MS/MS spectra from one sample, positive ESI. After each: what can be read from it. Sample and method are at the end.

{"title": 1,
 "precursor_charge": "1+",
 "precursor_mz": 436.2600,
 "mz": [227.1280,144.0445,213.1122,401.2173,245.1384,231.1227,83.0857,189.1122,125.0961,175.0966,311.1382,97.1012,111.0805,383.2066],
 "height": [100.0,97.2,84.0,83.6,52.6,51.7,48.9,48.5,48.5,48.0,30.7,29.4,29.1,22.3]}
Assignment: Small ions: 97.1012 C7H13+, 83.0857 C6H11+. No formula scored well. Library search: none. RT = 225 s

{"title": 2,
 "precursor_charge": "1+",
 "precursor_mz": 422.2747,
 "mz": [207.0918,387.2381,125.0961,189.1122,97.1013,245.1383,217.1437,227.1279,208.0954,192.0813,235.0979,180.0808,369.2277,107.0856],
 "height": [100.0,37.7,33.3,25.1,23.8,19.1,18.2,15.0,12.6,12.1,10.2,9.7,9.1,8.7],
 "annotation": ["","C20H35O7+","C8H13O+","C9H17O4+","C7H13+","C12H21O5+","C11H21O4+","C12H19O4+","","C14H10N+","","C13H10N+","C20H33O6+","C8H11+"]}
Assignment: The ion is C20H40NO8+. Class: Fatty Acyls. RT = 228 s

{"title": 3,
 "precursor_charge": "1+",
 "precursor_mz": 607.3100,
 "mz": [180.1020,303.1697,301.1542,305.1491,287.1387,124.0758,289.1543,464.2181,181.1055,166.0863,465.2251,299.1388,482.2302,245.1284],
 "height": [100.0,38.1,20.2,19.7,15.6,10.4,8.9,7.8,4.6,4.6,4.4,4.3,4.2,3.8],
 "annotation": ["C10H14NO2+","C17H23N2O3+","C17H21N2O3+","C16H21N2O4+","C16H19N2O3+","C7H10NO+","C16H21N2O3+","C26H30N3O5+","","C9H12NO2+","C28H33O6+","C17H19N2O3+","",""]}
Assignment: Tentative composition C33H43N4O7+. Class: Tetrapyrroles and derivatives. RT = 223 s

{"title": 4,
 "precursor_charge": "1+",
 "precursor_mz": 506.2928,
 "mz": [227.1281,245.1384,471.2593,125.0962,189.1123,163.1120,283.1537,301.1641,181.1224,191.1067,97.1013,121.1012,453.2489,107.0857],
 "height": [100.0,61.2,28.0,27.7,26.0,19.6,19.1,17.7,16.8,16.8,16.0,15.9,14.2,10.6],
 "annotation": ["C12H19O4+","C12H21O5+","C24H39O9+","C8H13O+","C9H17O4+","C11H15O+","C15H23O5+","C15H25O6+","C11H17O2+","C12H15O2+","C7H13+","","C24H37O8+","C8H11+"]}
Assignment: Tentative composition C24H44NO10+. RT = 242 s

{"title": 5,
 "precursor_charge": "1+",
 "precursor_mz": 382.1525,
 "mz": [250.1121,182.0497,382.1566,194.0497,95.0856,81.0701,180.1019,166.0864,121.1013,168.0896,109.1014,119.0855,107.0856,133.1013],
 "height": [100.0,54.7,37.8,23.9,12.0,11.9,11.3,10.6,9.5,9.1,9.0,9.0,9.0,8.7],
 "annotation": ["C11H16N5S+","C6H8N5S+","C16H24N5O4S+ (precursor)","C7H8N5S+","C7H11+","C6H9+","C10H14NO2+","C9H12NO2+","","","C8H13+","C9H11+","C8H11+","C10H13+"]}
Assignment: Tentative composition C16H24N5O4S+. The call may need more than this one scan. RT = 222 s.
Chance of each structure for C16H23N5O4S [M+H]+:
CSc1nc(NCC=C(C)C)c2ncn(C3OC(CO)C(O)C3O)c2n1, p=34%
not listed, p=66%

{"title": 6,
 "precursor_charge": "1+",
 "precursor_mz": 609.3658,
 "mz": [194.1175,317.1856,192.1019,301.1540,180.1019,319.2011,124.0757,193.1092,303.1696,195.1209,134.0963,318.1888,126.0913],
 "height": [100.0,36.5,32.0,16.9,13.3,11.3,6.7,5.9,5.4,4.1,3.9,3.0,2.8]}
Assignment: Tentative composition C33H53O10+. A better scan would help confirm this. Much of the strong signal is not assigned to this ion. RT = 246 s

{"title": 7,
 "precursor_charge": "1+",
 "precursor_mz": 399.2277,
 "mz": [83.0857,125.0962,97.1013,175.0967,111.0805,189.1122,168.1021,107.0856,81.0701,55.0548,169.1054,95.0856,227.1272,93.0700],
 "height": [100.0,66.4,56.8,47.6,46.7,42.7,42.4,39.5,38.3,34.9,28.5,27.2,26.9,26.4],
 "annotation": ["C6H11+","C8H13O+","C7H13+","C8H15O4+","C7H11O+","C9H17O4+","C9H14NO2+","C8H11+","C6H9+","C4H7+","","C7H11+","C12H19O4+","C7H9+"]}
Assignment: Ion C23H31N2O4+, likely [M+H]+ of C23H30N2O4; structure open. A better scan would help confirm this. RT = 224 s

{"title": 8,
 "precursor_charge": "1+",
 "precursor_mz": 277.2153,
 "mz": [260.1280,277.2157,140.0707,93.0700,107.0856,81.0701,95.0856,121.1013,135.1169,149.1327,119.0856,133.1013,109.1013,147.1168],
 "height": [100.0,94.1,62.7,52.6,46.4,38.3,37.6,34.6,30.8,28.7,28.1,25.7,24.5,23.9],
 "annotation": ["","C18H29O2+ (precursor)","","C7H9+","C8H11+","C6H9+","C7H11+","","C10H15+","C11H17+","C9H11+","C10H13+","C8H13+","C11H15+"]}
Assignment: The ion is C18H29O2+. RT = 222 s

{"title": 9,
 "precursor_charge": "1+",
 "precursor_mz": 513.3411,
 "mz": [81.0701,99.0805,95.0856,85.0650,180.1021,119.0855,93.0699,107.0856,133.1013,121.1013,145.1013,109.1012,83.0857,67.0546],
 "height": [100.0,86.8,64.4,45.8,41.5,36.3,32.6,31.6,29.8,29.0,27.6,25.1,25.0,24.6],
 "annotation": ["C6H9+","C6H11O+","C7H11+","C5H9O+","","C9H11+","C7H9+","C8H11+","C10H13+","","C11H13+","C8H13+","C6H11+","C5H7+"]}
Assignment: Ion C28H49O8+, likely [M+H]+ of C28H48O8; structure open. A better scan would help confirm this. RT = 221 s

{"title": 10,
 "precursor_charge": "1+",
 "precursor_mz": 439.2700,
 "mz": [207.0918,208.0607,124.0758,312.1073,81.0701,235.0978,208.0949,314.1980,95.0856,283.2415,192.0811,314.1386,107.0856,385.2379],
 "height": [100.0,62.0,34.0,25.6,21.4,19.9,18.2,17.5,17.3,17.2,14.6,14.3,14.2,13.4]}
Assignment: Precursor loses 3 H2O to 385.2379. Small ions: 107.0856 C8H11+, 95.0856 C7H11+, 81.0701 C6H9+. No formula scored well. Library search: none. RT = 239 s

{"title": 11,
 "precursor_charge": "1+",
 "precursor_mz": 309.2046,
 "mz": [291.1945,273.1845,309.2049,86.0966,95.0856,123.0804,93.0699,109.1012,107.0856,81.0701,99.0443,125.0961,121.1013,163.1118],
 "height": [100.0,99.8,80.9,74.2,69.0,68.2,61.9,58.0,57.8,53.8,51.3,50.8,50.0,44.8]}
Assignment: Precursor loses H2O to 291.1945, 2 H2O to 273.1845. Small ions: 109.1012 C8H13+, 107.0856 C8H11+, 99.0443 C5H7O2+, 95.0856 C7H11+, 93.0699 C7H9+, 86.0966 C5H12N+, 81.0701 C6H9+. No formula scored well. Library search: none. RT = 225 s

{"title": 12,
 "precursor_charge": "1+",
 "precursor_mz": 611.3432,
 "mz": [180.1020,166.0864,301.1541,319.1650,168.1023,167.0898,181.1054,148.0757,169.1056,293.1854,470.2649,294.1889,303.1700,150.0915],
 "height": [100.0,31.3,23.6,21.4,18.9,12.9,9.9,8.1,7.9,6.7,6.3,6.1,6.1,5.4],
 "annotation": ["C10H14NO2+","C9H12NO2+","C17H21N2O3+","C17H23N2O4+","C9H14NO2+","","","C9H10NO+","","C16H25N2O3+","C26H36N3O5+","","C17H23N2O3+","C9H12NO+"]}
Assignment: Ion C33H47N4O7+, likely [M+H]+ of C33H46N4O7; structure open. Class: Tetrapyrroles and derivatives. A better scan would help confirm this. RT = 229 s

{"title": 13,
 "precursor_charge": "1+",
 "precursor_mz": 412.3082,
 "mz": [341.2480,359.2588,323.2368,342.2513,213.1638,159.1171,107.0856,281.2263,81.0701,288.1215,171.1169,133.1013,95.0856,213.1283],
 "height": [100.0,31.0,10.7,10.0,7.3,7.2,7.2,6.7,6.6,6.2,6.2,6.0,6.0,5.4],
 "annotation": ["C23H33O2+","C23H35O3+","C23H31O+","","C16H21+","C12H15+","C8H11+","C21H29+","C6H9+","","C13H15+","C10H13+","C7H11+","C15H17O+"]}
Assignment: [M+NH4]+ of C23H38O5; a weak lead is Norcholic acid, CC(CC(=O)O)C1CCC2C3C(O)CC4CC(O)CCC4(C)C3CC(O)C12C or something close to it. A better scan would help confirm this. RT = 237 s.
Chance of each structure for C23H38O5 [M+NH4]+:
Norcholic acid, CC(CC(=O)O)C1CCC2C3C(O)CC4CC(O)CCC4(C)C3CC(O)C12C, p=34%
CC(CCC(=O)O)C1CCC2C1C(O)CC1C2C(O)CC2CC(O)CCC21C, p=5%
CC(CCC(=O)O)C1CCC2C3C(O)CC4CC(O)CCC4C3CC(O)C12C, p=3%
Noravicholic acid, CC(CC(=O)O)C1C(O)CC2C3C(O)CC4CC(O)CCC4(C)C3CCC21C, p=3%
not listed, p=55%

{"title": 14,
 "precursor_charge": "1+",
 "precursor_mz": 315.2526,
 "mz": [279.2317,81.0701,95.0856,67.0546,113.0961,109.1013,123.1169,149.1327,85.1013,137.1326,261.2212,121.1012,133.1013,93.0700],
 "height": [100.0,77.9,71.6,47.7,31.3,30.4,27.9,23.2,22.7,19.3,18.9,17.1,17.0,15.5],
 "annotation": ["C18H31O2+","C6H9+","C7H11+","C5H7+","C7H13O+","C8H13+","C9H15+","C11H17+","C6H13+","C10H17+","C18H29O+","","C10H13+","C7H9+"]}
Assignment: Ion C18H35O4+, likely [M+H]+ of C18H34O4; structure open. RT = 237 s

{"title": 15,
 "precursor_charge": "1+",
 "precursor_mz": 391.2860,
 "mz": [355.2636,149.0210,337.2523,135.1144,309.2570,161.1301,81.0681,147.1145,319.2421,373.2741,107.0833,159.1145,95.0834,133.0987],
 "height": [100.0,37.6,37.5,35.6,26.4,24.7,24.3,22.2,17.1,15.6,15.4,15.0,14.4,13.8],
 "annotation": ["C24H35O2+","","C24H33O+","","C23H33+","","","","C24H31+","C24H37O3+","","","",""]}
Assignment: Ion C24H39O4+, likely [M+H]+ of C24H38O4; structure open. Class: Steroids and steroid derivatives. A better scan would help confirm this. RT = 224 s.
Chance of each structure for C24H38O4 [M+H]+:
3beta,7beta-Dihydroxychol-5-en-24-oic Acid, CC(CCC(=O)O)C1CCC2C3C(O)C=C4CC(O)CCC4(C)C3CCC12C, p=5%
3beta,6beta-Dihydroxychol-4-en-24-oic Acid, CC(CCC(=O)O)C1CCC2C3CC(O)C4=CC(O)CCC4(C)C3CCC12C, p=4%
3beta-Hydroxy-11-oxo-5beta-cholan-24-oic Acid, CC(CCC(=O)O)C1CCC2C3CCC4CC(O)CCC4(C)C3C(=O)CC12C, p=3%
not listed, p=88%

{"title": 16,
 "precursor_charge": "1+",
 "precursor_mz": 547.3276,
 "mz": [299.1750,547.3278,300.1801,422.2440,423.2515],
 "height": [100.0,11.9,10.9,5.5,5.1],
 "annotation": ["C18H23N2O2+","C32H43N4O4+ (precursor)","","C25H32N3O3+","C27H35O4+"]}
Assignment: Ion C32H43N4O4+, likely [M+H]+ of C32H42N4O4; structure open. A better scan would help confirm this. RT = 224 s

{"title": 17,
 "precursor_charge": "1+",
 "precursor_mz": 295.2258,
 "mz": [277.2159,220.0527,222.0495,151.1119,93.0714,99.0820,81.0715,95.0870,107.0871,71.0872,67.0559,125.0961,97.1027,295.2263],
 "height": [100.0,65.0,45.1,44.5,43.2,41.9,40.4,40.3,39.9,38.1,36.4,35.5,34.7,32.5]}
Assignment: The ion is C18H31O3+. Much of the strong signal is not assigned to this ion. RT = 227 s

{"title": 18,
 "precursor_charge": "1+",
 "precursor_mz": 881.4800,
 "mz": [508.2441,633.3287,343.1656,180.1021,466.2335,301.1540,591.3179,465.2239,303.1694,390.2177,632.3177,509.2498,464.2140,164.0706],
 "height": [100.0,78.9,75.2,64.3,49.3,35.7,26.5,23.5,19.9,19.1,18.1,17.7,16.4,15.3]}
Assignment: No formula scored well. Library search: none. RT = 239 s

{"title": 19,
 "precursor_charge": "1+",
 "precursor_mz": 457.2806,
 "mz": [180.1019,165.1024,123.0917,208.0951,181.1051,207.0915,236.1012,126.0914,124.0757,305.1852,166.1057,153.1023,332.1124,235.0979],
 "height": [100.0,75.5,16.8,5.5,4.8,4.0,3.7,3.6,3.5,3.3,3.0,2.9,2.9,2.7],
 "annotation": ["C10H14NO2+","C9H13N2O+","C7H11N2+","","","C14H11N2+","","","","","","","",""]}
Assignment: Tentative composition C25H37N4O4+. RT = 223 s

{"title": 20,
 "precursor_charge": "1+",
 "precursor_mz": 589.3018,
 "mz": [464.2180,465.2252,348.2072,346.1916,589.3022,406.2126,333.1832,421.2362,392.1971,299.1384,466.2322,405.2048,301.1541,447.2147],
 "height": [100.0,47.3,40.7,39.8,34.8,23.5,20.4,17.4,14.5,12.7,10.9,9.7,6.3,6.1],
 "annotation": ["C26H30N3O5+","C28H33O6+","C22H26N3O+","C22H24N3O+","C33H41N4O6+ (precursor)","C24H28N3O3+","","","C23H26N3O3+","C17H19N2O3+","C26H32N3O5+","","C17H21N2O3+","C28H31O5+"]}
Assignment: Ion C33H41N4O6+, likely [M+H]+ of C33H40N4O6; structure open. Class: Tetrapyrroles and derivatives. RT = 229 s.
Chance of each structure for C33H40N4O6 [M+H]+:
CC=C1C(=CC2=NC(=Cc3[nH]c(CC4NC(=O)C(CC)=C4C)c(C)c3CCC(=O)O)C(CCC(=O)O)=C2C)NC(=O)C1C (in silico), p=10%
not listed, p=90%

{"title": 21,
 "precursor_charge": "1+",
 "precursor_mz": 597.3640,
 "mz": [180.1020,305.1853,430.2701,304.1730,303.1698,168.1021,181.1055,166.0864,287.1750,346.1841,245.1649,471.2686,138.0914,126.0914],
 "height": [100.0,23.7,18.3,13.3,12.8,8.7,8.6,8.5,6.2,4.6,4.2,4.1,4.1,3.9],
 "annotation": ["C10H14NO2+","C17H25N2O3+","C24H36N3O4+","","C17H23N2O3+","C9H14NO2+","","C9H12NO2+","C17H23N2O2+","","C15H21N2O+","","C8H12NO+",""]}
Assignment: [M+H]+ of C33H48N4O6; best candidate, uncertain: Stercobilinogen, CCC1C(=O)NC(Cc2[nH]c(Cc3[nH]c(CC4NC(=O)C(C)C4CC)c(C)c3CCC(=O)O)c(CCC(=O)O)c2C)C1C. Class: Tetrapyrroles and derivatives. RT = 234 s.
Chance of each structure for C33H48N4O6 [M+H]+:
Stercobilinogen, CCC1C(=O)NC(Cc2[nH]c(Cc3[nH]c(CC4NC(=O)C(C)C4CC)c(C)c3CCC(=O)O)c(CCC(=O)O)c2C)C1C, p=59%
not listed, p=41%

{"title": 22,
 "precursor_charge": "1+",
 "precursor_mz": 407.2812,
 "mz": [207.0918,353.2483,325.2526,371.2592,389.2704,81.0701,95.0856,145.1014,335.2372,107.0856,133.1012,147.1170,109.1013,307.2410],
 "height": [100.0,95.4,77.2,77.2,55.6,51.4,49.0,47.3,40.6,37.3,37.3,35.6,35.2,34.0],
 "annotation": ["","C24H33O2+","C23H33O+","C24H35O3+","C24H37O4+","C6H9+","C7H11+","C11H13+","C24H31O+","C8H11+","C10H13+","C11H15+","C8H13+","C23H31+"]}
Assignment: Ion C24H39O5+, likely [M+H]+ of C24H38O5; structure open. Class: Steroids and steroid derivatives. RT = 238 s.
Chance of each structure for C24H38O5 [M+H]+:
3-alpha-7-beta-12-keto, CC(CCC(=O)O)C1CCC2C3C(O)CC4CC(O)CCC4(C)C3CC(=O)C12C, p=14%
CC(CCC(=O)O)C1CCC2C3CCC4CC(O)CCC4(C)C3C(O)C(=O)C12C, p=11%
3alpha,9alpha-Dihydroxy-11-oxo-5beta-cholan-24-oic Acid, CC(CCC(=O)O)C1CCC2C3CCC4CC(O)CCC4(C)C3(O)C(=O)CC12C, p=5%
CC(CCC(=O)O)C1CC(=O)C2C3CCC4CC(O)CCC4(C)C3CC(O)C12C, p=3%
not listed, p=67%

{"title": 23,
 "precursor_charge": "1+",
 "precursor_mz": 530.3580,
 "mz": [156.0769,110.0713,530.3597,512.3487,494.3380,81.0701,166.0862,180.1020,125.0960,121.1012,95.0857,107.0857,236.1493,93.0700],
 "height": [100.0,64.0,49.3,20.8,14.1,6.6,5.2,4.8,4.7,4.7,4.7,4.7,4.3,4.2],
 "annotation": ["C6H10N3O2+","C5H8N3+","C30H48N3O5+ (precursor)","C30H46N3O4+","C30H44N3O3+","C6H9+","C9H12NO2+","C10H14NO2+","C8H13O+","","C7H11+","C8H11+","C10H22NO5+","C7H9+"]}
Assignment: [M+H]+ of C30H47N3O5; a weak lead is His-CDCA, CC(CCC(=O)NC(Cc1cnc[nH]1)C(=O)O)C1CCC2C3C(O)CC4CC(O)CCC4(C)C3CCC12C or something close to it. Class: Steroids and steroid derivatives. RT = 235 s

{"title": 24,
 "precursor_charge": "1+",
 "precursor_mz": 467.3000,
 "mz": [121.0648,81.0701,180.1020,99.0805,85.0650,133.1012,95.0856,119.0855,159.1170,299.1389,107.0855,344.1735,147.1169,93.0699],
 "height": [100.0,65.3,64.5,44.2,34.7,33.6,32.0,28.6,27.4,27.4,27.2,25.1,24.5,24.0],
 "annotation": ["C8H9O+","C6H9+","","C6H11O+","C5H9O+","C10H13+","C7H11+","C9H11+","C12H15+","","C8H11+","","C11H15+","C7H9+"]}
Assignment: Tentative composition C26H43O7+. RT = 227 s

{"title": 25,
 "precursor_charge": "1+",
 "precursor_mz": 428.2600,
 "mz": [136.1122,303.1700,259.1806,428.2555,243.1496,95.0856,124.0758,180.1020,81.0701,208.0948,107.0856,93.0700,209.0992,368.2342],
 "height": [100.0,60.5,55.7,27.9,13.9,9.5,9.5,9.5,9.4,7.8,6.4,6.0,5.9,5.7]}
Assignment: Small ions: 136.1122 C9H14N+, 107.0856 C8H11+, 95.0856 C7H11+, 93.0700 C7H9+, 81.0701 C6H9+. No formula scored well. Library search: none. RT = 238 s

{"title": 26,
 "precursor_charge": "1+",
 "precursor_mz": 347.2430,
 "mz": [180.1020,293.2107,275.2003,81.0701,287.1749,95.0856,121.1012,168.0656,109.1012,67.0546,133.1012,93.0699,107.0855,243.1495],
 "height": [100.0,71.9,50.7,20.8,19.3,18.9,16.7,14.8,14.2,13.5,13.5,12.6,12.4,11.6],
 "annotation": ["","C18H29O3+","C18H27O2+","C6H9+","","C7H11+","","","C8H13+","C5H7+","C10H13+","C7H9+","C8H11+",""]}
Assignment: Ion C18H35O6+, likely [M+H]+ of C18H34O6; structure open. RT = 221 s.
Chance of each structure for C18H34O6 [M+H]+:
Phloionic acid, O=C(O)CCCCCCCC(O)C(O)CCCCCCCC(=O)O, p=37%
13-(2,3-dihydroxycyclopentyl)-6,7-dihydroxytridecanoic acid, O=C(O)CCCCC(O)C(O)CCCCCCC1CCC(O)C1O, p=5%
not listed, p=58%

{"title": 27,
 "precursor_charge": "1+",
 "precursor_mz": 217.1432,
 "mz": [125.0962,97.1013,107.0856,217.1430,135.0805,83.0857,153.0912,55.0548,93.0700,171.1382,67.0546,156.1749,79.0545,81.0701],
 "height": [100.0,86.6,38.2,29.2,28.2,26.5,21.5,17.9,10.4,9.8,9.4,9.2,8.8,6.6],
 "annotation": ["C8H13O+","C7H13+","C8H11+","C11H21O4+ (precursor)","C9H11O+","C6H11+","C9H13O2+","C4H7+","C7H9+","C10H19O2+","C5H7+","","C6H7+","C6H9+"]}
Assignment: [M+H]+ of C11H20O4; best candidate, uncertain: azelaic acid monoethyl ester, CCOC(=O)CCCCCCCC(=O)O. RT = 240 s.
Chance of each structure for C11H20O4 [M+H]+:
azelaic acid monoethyl ester, CCOC(=O)CCCCCCCC(=O)O, p=54%
Undecanedioic acid, O=C(O)CCCCCCCCCC(=O)O, p=3%
not listed, p=43%

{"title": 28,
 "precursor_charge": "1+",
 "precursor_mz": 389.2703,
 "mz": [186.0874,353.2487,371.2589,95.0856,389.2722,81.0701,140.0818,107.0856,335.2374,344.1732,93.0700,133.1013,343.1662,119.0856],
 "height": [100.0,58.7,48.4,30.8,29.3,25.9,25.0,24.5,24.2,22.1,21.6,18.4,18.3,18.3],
 "annotation": ["","C24H33O2+","C24H35O3+","C7H11+","C24H37O4+ (precursor)","C6H9+","","C8H11+","C24H31O+","","C7H9+","C10H13+","","C9H11+"]}
Assignment: Tentative composition C24H37O4+. Class: Steroids and steroid derivatives. RT = 221 s.
Chance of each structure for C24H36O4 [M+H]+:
3,12-Diketocholanic acid, CC(CCC(=O)O)C1CCC2C3CCC4CC(=O)CCC4(C)C3CC(=O)C12C, p=10%
not listed, p=90%

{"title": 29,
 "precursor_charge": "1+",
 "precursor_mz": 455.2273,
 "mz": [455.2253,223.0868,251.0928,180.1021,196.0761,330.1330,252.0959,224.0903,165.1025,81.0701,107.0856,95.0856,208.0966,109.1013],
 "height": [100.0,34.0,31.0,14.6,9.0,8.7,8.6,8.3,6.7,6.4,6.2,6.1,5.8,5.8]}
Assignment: Tentative composition C21H36NaO9+. A better scan would help confirm this. RT = 241 s

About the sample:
Organism or sample type: Homo sapiens
Acquired on: Q Exactive
Study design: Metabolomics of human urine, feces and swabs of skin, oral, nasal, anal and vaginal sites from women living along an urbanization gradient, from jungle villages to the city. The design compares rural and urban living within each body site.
Extract: ethanol-water (9:1)
Clinical group: healthy
Method: C18 positive ESI, Q Exactive
Material: feces
Title: Amerindians UrbanizationGradient
